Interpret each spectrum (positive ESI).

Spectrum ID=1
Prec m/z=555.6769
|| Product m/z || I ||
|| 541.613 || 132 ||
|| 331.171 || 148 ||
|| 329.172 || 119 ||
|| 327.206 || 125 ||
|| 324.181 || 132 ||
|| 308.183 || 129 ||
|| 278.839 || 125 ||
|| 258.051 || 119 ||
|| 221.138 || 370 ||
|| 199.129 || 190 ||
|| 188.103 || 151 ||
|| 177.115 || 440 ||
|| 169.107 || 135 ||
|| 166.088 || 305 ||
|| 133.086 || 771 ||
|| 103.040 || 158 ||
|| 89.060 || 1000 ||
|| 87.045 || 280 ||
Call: Small ions: 133.086 C6H13O3+, 89.060 C4H9O2+, 87.045 C4H7O2+. Possible markers: 133.086 (polyethylene glycol unit), 89.060 (polyethylene glycol unit). Formula: undetermined. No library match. tR 4.0 min.

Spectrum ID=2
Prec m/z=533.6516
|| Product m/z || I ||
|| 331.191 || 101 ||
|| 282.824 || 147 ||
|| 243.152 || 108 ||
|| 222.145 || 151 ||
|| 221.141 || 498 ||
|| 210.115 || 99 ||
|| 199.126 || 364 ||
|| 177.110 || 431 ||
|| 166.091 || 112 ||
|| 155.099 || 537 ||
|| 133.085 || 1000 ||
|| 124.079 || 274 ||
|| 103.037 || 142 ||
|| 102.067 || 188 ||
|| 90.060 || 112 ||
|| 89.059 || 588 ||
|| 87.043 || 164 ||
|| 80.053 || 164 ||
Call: Small ions: 89.059 C4H9O2+, 87.043 C4H7O2+. Possible markers: 89.059 (polyethylene glycol unit). Formula: undetermined. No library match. tR 4.0 min.

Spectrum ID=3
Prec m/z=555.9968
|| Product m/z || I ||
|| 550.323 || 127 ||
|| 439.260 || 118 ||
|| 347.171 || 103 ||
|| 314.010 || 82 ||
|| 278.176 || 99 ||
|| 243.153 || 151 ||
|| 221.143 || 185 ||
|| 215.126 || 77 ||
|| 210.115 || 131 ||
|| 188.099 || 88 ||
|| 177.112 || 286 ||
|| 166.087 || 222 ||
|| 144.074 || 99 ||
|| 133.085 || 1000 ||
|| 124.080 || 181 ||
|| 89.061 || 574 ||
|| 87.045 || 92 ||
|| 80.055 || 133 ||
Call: Small ions: 89.061 C4H9O2+, 87.045 C4H7O2+. Possible markers: 89.061 (polyethylene glycol unit). Formula: undetermined. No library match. tR 4.0 min.

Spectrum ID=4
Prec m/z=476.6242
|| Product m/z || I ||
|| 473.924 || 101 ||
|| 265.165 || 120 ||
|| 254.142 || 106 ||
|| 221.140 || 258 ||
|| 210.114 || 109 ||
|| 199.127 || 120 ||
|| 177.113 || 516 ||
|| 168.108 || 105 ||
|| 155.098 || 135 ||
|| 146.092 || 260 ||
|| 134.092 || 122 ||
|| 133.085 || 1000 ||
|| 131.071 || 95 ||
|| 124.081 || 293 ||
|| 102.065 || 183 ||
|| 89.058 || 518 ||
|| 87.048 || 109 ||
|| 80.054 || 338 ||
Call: Small ions: 131.071 C6H11O3+, 102.065 C3H8N3O+. Formula: undetermined. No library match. tR 3.9 min.

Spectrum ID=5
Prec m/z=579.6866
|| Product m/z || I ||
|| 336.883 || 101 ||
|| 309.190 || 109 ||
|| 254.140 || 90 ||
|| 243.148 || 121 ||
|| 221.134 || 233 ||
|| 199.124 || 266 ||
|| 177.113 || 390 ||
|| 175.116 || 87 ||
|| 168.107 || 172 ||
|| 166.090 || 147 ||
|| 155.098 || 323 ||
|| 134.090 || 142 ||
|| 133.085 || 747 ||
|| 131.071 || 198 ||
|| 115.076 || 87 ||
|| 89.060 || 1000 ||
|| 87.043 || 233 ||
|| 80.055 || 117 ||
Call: Small ions: 115.076 C6H11O2+, 89.060 C4H9O2+. Possible markers: 89.060 (polyethylene glycol unit). Formula: undetermined. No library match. tR 4.0 min.

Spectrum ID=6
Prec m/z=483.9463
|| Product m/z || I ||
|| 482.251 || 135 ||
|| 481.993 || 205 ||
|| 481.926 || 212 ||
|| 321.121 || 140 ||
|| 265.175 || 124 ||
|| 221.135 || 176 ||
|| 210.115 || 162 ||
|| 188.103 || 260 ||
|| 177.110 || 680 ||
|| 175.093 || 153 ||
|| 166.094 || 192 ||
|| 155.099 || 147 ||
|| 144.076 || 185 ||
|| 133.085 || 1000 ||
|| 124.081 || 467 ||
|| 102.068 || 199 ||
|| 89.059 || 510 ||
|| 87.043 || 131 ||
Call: Small ions: 144.076 C5H10N3O2+, 89.059 C4H9O2+, 87.043 C4H7O2+. Possible markers: 89.059 (polyethylene glycol unit). Formula: undetermined. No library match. tR 3.9 min.

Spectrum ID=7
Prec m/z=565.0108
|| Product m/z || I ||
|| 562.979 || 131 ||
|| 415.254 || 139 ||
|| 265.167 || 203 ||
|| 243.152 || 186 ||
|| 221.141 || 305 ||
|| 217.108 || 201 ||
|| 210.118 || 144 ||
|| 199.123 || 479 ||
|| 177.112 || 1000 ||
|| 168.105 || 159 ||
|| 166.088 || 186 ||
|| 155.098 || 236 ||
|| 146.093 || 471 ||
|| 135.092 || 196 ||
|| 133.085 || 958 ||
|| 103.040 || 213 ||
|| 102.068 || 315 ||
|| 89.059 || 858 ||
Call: Small ions: 103.040 C4H7O3+, 89.059 C4H9O2+. Possible markers: 89.059 (polyethylene glycol unit). Formula: undetermined. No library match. tR 4.0 min.

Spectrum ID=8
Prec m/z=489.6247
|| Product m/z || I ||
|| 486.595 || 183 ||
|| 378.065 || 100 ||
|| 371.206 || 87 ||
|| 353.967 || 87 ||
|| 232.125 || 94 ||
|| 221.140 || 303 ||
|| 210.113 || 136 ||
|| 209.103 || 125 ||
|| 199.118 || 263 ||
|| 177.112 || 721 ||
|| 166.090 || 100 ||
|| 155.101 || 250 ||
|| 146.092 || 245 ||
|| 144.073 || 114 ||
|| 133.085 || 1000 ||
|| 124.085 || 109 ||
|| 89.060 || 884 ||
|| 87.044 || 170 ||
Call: Small ions: 146.092 C5H12N3O2+, 89.060 C4H9O2+, 87.044 C4H7O2+. Possible markers: 89.060 (polyethylene glycol unit). Formula: undetermined. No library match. tR 3.9 min.

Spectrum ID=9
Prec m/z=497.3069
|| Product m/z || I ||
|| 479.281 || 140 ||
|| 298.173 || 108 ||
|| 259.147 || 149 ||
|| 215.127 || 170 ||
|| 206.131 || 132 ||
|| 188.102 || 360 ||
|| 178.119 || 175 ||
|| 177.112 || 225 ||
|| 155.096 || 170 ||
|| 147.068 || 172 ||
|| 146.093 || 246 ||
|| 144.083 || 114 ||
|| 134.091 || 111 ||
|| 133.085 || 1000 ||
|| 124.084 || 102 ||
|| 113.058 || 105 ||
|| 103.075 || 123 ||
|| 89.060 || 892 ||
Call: Small ions: 89.060 C4H9O2+. Possible markers: 89.060 (polyethylene glycol unit). Formula: undetermined. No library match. tR 3.9 min.

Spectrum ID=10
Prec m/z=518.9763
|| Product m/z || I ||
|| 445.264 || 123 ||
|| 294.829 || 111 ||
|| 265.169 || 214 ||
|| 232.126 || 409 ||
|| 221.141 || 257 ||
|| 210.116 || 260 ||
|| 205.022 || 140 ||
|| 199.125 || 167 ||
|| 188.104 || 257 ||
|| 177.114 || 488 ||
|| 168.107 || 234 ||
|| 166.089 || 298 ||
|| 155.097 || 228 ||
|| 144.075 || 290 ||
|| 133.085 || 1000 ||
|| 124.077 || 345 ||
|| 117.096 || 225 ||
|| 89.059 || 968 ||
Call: Small ions: 89.059 C4H9O2+. Possible markers: 89.059 (polyethylene glycol unit). Formula: undetermined. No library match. tR 3.9 min.

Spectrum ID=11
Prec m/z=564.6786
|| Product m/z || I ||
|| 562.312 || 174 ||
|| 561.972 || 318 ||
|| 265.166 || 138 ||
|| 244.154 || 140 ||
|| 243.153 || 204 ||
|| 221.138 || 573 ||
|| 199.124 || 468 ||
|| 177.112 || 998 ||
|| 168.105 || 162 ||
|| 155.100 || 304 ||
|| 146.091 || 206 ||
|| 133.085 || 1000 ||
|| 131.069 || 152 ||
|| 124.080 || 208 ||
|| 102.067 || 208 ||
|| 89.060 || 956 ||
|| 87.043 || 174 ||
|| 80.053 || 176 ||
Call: Small ions: 89.060 C4H9O2+, 87.043 C4H7O2+. Possible markers: 89.060 (polyethylene glycol unit). Formula: undetermined. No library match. tR 4.0 min.

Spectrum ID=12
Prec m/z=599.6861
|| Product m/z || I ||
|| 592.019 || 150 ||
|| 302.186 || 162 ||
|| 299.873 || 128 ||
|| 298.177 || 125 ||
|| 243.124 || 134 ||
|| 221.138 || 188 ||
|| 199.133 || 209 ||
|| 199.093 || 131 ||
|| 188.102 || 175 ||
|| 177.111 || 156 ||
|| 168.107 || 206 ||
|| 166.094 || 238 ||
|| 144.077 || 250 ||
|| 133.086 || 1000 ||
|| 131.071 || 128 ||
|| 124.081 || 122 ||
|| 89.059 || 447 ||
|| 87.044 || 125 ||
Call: Small ions: 131.071 C6H11O3+, 89.059 C4H9O2+, 87.044 C4H7O2+. Possible markers: 89.059 (polyethylene glycol unit). Formula: undetermined. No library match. tR 4.0 min.

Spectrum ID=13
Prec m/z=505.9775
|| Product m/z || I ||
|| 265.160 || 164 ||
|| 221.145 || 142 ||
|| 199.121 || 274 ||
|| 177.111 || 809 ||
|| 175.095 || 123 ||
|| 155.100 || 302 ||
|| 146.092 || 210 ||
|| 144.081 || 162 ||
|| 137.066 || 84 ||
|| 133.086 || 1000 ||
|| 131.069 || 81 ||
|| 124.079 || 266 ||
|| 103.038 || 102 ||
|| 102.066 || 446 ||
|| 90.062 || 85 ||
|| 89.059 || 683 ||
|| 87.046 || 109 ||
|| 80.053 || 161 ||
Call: Small ions: 144.081 C10H10N+, 103.038 C4H7O3+, 89.059 C4H9O2+. Possible markers: 89.059 (polyethylene glycol unit). Formula: undetermined. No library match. tR 3.9 min.

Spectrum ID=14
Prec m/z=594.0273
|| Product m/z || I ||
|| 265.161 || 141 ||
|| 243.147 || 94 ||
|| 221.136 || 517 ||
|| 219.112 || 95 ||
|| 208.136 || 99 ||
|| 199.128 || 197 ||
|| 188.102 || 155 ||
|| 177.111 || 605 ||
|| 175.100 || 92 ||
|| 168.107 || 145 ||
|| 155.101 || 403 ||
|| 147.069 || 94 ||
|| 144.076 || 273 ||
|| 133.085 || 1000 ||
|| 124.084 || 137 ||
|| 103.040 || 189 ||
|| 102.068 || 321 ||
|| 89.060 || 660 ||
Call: Small ions: 144.076 C5H10N3O2+, 89.060 C4H9O2+. Possible markers: 89.060 (polyethylene glycol unit). Formula: undetermined. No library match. tR 4.1 min.

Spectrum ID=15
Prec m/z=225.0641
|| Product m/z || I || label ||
|| 225.065 || 941 || precursor ||
|| 215.012 || 70 ||  ||
|| 208.056 || 90 ||  ||
|| 207.055 || 1000 || C13H7N2O+ (H2O lost) ||
|| 203.134 || 49 ||  ||
|| 202.987 || 73 ||  ||
|| 201.868 || 61 ||  ||
|| 200.982 || 49 ||  ||
|| 185.102 || 56 ||  ||
|| 180.070 || 113 ||  ||
|| 179.060 || 351 || C12H7N2+ (CH2O2 lost) ||
|| 167.102 || 52 ||  ||
|| 166.058 || 66 ||  ||
|| 154.095 || 50 ||  ||
|| 152.050 || 47 || C11H6N+ (C2H3NO2 lost) ||
|| 151.115 || 47 ||  ||
|| 139.961 || 57 ||  ||
|| 93.068 || 47 ||  ||
Call: Likely phenazine-1-carboxylic acid, O=C(O)c1cccc2nc3ccccc3nc12 (C13H8N2O2, [M+H]+). This scan alone may not settle the call. tR 4.1 min.
Ranked candidates for C13H8N2O2 [M+H]+: phenazine-1-carboxylic acid, O=C(O)c1cccc2nc3ccccc3nc12, p=86% | not listed, p=14%

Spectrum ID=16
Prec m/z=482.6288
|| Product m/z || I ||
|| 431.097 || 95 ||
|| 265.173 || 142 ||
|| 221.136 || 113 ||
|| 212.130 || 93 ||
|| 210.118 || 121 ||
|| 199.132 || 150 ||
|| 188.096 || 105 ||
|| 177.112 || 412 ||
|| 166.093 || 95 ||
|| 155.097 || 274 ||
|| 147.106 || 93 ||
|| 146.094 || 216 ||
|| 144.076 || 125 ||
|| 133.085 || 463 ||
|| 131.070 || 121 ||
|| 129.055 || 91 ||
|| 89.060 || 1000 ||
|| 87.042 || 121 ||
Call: Small ions: 129.055 C6H9O3+, 89.060 C4H9O2+. Possible markers: 89.060 (polyethylene glycol unit). Formula: undetermined. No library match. tR 3.9 min.

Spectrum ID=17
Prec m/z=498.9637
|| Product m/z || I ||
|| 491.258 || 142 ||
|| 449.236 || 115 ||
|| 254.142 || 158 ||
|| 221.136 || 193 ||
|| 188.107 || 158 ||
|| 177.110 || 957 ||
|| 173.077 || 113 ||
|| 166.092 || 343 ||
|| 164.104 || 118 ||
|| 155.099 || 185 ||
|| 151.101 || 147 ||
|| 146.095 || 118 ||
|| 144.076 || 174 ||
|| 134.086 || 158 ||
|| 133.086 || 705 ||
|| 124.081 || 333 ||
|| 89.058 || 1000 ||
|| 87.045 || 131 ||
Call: Small ions: 144.076 C5H10N3O2+, 133.086 C6H13O3+, 87.045 C4H7O2+. Possible markers: 133.086 (polyethylene glycol unit). Formula: undetermined. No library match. tR 3.9 min.

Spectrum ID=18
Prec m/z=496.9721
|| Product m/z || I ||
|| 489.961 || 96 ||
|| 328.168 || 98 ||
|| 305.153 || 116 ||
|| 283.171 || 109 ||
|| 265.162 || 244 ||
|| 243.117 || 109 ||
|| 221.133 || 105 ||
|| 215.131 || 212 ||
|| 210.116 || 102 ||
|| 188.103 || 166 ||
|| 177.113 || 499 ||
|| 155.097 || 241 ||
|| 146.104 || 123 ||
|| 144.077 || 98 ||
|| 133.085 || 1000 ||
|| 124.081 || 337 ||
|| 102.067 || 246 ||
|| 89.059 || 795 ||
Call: Small ions: 89.059 C4H9O2+. Possible markers: 89.059 (polyethylene glycol unit). Formula: undetermined. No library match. tR 3.9 min.

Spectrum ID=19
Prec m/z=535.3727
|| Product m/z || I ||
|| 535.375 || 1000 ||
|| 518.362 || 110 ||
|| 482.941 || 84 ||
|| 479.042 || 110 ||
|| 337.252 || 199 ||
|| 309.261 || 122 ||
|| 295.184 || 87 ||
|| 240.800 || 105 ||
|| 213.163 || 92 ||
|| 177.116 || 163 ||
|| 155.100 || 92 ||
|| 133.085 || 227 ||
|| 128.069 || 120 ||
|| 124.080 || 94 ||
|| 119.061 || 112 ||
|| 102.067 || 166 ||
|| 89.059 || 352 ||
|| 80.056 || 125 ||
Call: Small ions: 89.059 C4H9O2+. Possible markers: 89.059 (polyethylene glycol unit). Formula: undetermined. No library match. tR 4.2 min.

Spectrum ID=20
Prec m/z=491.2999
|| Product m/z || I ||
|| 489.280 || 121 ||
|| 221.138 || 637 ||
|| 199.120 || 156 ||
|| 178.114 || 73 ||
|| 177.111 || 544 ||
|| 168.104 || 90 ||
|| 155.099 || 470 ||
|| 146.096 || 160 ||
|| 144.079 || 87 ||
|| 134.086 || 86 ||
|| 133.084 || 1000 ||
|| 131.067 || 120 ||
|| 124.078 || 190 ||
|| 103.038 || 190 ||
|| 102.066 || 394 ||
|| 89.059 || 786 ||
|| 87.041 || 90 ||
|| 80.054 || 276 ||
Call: Small ions: 146.096 C10H12N+, 103.038 C4H7O3+, 89.059 C4H9O2+. Possible markers: 89.059 (polyethylene glycol unit). Formula: undetermined. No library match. tR 3.9 min.

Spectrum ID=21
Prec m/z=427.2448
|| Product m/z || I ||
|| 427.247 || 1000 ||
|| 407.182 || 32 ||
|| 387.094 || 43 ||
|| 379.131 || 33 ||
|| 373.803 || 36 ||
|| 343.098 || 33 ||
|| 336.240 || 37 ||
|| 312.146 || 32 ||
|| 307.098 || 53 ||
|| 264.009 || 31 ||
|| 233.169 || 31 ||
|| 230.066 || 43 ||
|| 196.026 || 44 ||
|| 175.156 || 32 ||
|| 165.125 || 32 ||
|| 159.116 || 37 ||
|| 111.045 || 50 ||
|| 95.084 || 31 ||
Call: Ion formula probably C24H36NaO5+. tR 4.3 min.

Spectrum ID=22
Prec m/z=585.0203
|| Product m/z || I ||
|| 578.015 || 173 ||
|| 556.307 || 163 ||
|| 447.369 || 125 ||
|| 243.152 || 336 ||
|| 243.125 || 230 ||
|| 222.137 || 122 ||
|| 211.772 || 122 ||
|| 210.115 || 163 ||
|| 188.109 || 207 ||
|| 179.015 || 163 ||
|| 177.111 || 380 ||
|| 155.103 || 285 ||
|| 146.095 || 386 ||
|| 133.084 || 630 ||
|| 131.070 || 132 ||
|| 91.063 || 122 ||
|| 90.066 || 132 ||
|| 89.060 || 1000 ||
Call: Small ions: 89.060 C4H9O2+. Possible markers: 89.060 (polyethylene glycol unit). Formula: undetermined. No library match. tR 4.0 min.

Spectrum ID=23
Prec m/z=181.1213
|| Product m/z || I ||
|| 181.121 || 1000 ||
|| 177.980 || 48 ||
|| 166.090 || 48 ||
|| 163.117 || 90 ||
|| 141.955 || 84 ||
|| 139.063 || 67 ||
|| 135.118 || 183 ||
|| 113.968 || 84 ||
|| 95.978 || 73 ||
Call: Ion formula C11H17O2+; adduct and structure open. This scan alone may not settle the call. tR 4.3 min.

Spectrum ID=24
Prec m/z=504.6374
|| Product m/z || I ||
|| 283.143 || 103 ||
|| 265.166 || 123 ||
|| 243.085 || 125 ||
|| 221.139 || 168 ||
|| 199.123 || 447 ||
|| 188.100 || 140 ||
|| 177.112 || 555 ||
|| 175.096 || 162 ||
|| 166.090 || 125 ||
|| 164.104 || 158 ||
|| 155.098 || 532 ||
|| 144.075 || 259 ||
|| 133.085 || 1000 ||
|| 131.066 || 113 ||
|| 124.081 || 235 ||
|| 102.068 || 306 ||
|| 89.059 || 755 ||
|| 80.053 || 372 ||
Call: Small ions: 89.059 C4H9O2+. Possible markers: 89.059 (polyethylene glycol unit). Formula: undetermined. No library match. tR 3.9 min.

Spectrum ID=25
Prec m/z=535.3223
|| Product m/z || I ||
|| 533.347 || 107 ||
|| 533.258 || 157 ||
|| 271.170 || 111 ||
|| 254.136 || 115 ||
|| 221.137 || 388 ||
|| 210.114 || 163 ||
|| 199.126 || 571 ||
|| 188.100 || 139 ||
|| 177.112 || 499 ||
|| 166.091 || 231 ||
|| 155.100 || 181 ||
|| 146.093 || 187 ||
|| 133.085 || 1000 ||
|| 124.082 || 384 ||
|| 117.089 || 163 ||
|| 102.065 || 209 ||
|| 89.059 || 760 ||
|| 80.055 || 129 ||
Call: Small ions: 102.065 C3H8N3O+, 89.059 C4H9O2+. Possible markers: 89.059 (polyethylene glycol unit). Formula: undetermined. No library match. tR 4.0 min.

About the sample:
Organism: Homo sapiens
Instrument: maXis impact HD
Run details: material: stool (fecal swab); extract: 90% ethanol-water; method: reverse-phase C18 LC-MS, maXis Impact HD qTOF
Title: American Gut Phase 1 - Metabolomics
